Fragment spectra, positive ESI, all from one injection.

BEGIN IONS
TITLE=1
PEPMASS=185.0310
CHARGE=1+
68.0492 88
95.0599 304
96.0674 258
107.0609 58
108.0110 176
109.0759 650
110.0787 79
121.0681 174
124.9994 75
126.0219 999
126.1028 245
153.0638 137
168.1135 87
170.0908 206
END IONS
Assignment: The ion is C5H10KN2O3+. Another ion of the same compound would help confirm this. Some main peaks are unassigned, so the spectrum may be mixed. Eluted at 0.6 min.

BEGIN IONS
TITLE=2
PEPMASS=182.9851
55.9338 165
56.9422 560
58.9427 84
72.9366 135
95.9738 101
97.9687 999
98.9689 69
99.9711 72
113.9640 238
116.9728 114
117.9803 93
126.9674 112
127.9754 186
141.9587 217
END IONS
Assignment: Reads as inorganic or metal-containing ion. Confidence 0.80. Eluted at 2.1 min.

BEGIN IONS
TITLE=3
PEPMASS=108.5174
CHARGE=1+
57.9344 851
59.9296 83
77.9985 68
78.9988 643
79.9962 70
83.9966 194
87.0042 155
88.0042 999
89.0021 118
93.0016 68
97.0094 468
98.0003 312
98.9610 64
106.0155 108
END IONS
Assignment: Reads as inorganic or metal-containing ion. This scan alone may not settle the call. Confidence 0.69. Eluted at 7.8 min.

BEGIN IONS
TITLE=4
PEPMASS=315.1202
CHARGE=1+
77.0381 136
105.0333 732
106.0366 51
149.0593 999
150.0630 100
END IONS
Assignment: Likely Diethylene glycol dibenzoate, O=C(OCCOCCOC(=O)c1ccccc1)c1ccccc1 or a close isomer (C18H18O5, [M+H]+). Confidence 0.88. Eluted at 7.6 min.
Possible structures for C18H18O5 [M+H]+ (probability): Diethylene glycol dibenzoate, O=C(OCCOCCOC(=O)c1ccccc1)c1ccccc1: 0.42 | none of these: 0.58

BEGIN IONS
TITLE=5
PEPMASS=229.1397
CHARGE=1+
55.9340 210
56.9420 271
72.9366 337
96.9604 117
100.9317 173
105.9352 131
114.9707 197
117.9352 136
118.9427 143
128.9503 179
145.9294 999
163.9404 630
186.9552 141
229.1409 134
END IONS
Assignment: Reads as inorganic or metal-containing ion. Confidence 0.80. Eluted at 5.1 min.

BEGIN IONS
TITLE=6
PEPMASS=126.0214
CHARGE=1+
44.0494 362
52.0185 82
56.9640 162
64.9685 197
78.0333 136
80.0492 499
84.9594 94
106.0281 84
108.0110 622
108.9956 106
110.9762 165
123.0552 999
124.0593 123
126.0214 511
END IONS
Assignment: Mass differences fit NH3 to 108.9956, H2O to 108.0110. The ion is C2H8NO3S+. Some main peaks are unassigned, so the spectrum may be mixed. Eluted at 1.0 min.

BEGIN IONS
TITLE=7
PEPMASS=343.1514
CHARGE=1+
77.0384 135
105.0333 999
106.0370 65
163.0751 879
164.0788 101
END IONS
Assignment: Likely Di(propylene glycol) dibenzoate, CC(COCC(C)OC(=O)c1ccccc1)OC(=O)c1ccccc1 or a close isomer (C20H22O5, [M+H]+). Likely class: Benzene and substituted derivatives. Confidence 0.83. Eluted at 8.5 min.
Possible structures for C20H22O5 [M+H]+ (probability): Di(propylene glycol) dibenzoate, CC(COCC(C)OC(=O)c1ccccc1)OC(=O)c1ccccc1: 0.30 | 2-(2-benzoyloxypropoxy)propyl benzoate, CC(COC(=O)c1ccccc1)OCC(C)OC(=O)c1ccccc1: 0.11 | 3-(3-benzoyloxypropoxy)propyl benzoate, O=C(OCCCOCCCOC(=O)c1ccccc1)c1ccccc1: 0.10 | 2-(1-benzoyloxypropan-2-yloxy)propyl benzoate, CC(COC(=O)c1ccccc1)OC(C)COC(=O)c1ccccc1: 0.09 | none of these: 0.40

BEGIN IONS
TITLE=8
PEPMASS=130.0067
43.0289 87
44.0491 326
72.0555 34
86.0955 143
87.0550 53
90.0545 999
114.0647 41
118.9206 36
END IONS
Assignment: Formula: undetermined. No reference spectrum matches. Eluted at 1.4 min.

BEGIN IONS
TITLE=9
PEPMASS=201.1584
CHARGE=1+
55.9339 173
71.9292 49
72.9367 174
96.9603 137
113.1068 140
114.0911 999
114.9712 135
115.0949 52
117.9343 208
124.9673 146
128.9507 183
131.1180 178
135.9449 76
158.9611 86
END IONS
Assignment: Ion formula probably C10H21N2O2+. Confidence 0.70. Eluted at 4.0 min.
Possible structures for C10H20N2O2 [M+H]+ (probability): N-[2-(butanoylamino)ethyl]butanamide, CCCC(=O)NCCNC(=O)CCC: 0.11 | none of these: 0.89

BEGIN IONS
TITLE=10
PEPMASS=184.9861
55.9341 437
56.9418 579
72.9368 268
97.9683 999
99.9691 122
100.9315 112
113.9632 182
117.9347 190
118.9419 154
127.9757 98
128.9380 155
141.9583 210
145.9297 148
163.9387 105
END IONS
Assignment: Reads as inorganic or metal-containing ion. Confidence 0.80. Eluted at 2.6 min.

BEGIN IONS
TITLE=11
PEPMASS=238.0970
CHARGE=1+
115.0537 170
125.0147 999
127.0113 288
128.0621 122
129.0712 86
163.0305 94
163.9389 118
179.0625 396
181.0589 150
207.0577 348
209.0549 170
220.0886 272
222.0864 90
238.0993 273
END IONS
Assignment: Mass differences fit H2O to 220.0886. Likely Ketamine, CNC1(c2ccccc2Cl)CCCCC1=O or a close isomer (C13H16ClNO, [M+H]+). Likely class: Benzene and substituted derivatives. Confidence 0.86. Eluted at 4.1 min.
Possible structures for C13H16ClNO [M+H]+ (probability): Ketamine, CNC1(c2ccccc2Cl)CCCCC1=O: 0.40 | 1-(2-chlorophenyl)-2-methyliminocyclohexan-1-ol, CN=C1CCCCC1(O)c1ccccc1Cl: 0.16 | 2-(2-chlorophenyl)-3-(methylamino)cyclohexan-1-one, CNC1CCCC(=O)C1c1ccccc1Cl: 0.04 | none of these: 0.40

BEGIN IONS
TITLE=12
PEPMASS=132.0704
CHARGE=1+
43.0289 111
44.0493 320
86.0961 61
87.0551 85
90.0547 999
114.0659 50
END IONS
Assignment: Formula: undetermined. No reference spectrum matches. Eluted at 0.8 min.

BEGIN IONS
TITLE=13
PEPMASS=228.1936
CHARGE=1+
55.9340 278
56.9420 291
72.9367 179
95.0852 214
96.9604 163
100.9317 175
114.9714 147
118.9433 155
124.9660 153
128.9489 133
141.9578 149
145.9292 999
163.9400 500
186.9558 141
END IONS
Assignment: Reads as inorganic or metal-containing ion. Confidence 0.80. Eluted at 6.5 min.

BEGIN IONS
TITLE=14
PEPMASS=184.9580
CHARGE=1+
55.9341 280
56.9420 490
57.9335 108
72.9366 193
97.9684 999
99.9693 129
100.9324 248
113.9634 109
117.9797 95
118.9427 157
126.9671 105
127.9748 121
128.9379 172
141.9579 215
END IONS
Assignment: Reads as inorganic or metal-containing ion. Confidence 0.80. Eluted at 2.6 min.

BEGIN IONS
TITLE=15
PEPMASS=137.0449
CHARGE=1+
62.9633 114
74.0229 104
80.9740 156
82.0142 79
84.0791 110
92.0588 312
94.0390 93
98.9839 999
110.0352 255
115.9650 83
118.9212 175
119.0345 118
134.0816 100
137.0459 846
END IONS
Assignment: Mass differences fit H2O to 119.0345, HCN to 110.0352. Likely formula C5H4N4O ([M+H]+, ion C5H5N4O+). Some main peaks are unassigned, so the spectrum may be mixed. Eluted at 0.9 min.

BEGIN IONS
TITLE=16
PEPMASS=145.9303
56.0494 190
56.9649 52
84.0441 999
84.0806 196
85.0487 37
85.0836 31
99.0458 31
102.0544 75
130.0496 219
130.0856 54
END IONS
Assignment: Formula: undetermined. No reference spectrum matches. Eluted at 1.1 min.

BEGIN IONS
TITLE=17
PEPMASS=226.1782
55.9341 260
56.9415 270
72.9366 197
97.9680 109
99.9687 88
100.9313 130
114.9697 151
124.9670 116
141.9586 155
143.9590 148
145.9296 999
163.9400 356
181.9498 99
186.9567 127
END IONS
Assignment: Reads as inorganic or metal-containing ion. Confidence 0.80. Eluted at 6.1 min.

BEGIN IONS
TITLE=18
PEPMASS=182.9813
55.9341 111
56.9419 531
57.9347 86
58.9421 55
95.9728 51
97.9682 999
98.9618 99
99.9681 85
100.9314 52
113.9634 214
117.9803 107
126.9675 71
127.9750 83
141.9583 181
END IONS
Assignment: Reads as inorganic or metal-containing ion. Confidence 0.80. Eluted at 2.5 min.

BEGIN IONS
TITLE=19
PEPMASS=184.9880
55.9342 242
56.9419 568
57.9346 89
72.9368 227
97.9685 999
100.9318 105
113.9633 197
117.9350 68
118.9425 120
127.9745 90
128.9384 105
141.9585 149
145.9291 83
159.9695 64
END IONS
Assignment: Reads as inorganic or metal-containing ion. Confidence 0.80. Eluted at 0.3 min.

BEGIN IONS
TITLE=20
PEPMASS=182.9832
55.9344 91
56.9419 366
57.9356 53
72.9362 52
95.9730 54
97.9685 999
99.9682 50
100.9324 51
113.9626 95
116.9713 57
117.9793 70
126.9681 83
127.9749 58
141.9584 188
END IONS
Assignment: Reads as inorganic or metal-containing ion. Confidence 0.80. Eluted at 0.2 min.

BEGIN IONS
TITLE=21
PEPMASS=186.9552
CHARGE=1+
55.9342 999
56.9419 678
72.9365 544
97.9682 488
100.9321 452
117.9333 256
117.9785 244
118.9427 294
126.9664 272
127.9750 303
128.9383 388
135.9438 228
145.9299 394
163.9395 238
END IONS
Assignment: Reads as inorganic or metal-containing ion. Confidence 0.80. Eluted at 0.0 min.

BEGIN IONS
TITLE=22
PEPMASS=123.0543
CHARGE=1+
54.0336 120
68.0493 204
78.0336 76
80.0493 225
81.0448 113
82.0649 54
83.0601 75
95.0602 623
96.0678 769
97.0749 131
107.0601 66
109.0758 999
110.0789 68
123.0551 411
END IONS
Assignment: Mass differences fit CO to 95.0602, C2H2O to 81.0448, HNCO to 80.0493. The ion is C6H7N2O+. Some main peaks are unassigned, so the spectrum may be mixed. Eluted at 0.6 min.

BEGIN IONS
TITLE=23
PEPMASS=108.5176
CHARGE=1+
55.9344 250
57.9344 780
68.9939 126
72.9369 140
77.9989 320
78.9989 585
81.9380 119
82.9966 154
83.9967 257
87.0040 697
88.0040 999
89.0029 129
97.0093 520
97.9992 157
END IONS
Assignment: Reads as inorganic or metal-containing ion. This scan alone may not settle the call. Confidence 0.78. Eluted at 6.4 min.

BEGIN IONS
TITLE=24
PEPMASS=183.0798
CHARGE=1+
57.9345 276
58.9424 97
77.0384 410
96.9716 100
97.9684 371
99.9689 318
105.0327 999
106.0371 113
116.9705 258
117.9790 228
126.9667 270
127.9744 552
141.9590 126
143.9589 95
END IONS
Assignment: Mass differences fit C6H6 to 105.0327. Likely Benzophenone, O=C(c1ccccc1)c1ccccc1 (C13H10O, [M+H]+). Some main peaks are unassigned, so the spectrum may be mixed. Eluted at 7.2 min.

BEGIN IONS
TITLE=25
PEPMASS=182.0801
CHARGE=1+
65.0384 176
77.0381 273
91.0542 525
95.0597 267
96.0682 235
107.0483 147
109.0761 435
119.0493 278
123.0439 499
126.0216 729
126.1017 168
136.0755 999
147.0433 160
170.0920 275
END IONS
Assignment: Mass differences fit H2O + NH3 to 147.0433, CH2O2 to 136.0755, C2H5NO2 to 107.0483. Likely formula C9H11NO3 ([M+H]+, ion C9H12NO3+). Confidence 0.72. Eluted at 0.8 min.
Possible structures for C9H11NO3 [M+H]+ (probability): Tyrosine, NC(Cc1ccc(O)cc1)C(=O)O: 0.28 | 3-Hydroxyphenylalanine, NC(Cc1cccc(O)c1)C(=O)O: 0.05 | o-Tyrosine, NC(Cc1ccccc1O)C(=O)O: 0.05 | none of these: 0.62

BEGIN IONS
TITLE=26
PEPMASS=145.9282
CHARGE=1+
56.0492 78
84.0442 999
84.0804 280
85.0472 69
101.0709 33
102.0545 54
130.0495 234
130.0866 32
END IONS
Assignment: Formula: undetermined. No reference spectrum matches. Eluted at 1.1 min.

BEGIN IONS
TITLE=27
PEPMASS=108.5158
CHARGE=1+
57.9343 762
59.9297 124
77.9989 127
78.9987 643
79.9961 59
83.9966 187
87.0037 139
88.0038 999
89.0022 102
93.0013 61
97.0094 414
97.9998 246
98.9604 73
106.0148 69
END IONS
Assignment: Reads as inorganic or metal-containing ion. This scan alone may not settle the call. Confidence 0.75. Eluted at 7.6 min.

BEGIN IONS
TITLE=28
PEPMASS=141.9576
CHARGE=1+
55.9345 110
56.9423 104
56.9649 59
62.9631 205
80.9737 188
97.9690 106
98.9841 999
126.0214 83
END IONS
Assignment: Reads as inorganic or metal-containing ion. Confidence 0.80. Eluted at 1.2 min.

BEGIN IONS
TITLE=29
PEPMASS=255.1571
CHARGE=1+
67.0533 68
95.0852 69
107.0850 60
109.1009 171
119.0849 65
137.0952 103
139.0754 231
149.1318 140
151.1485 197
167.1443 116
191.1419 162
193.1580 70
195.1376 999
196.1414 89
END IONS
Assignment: Mass differences fit C2H4O2 to 195.1376, CH2O2 + H2O to 191.1419, C6H10O4 to 109.1009. Likely formula C14H22O4 ([M+H]+, ion C14H23O4+). Confidence 0.88. Eluted at 6.6 min.

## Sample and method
Organism or sample type: Mus musculus
Instrument: impact II
Method: reversed-phase C18, positive mode, Impact II QTOF
Data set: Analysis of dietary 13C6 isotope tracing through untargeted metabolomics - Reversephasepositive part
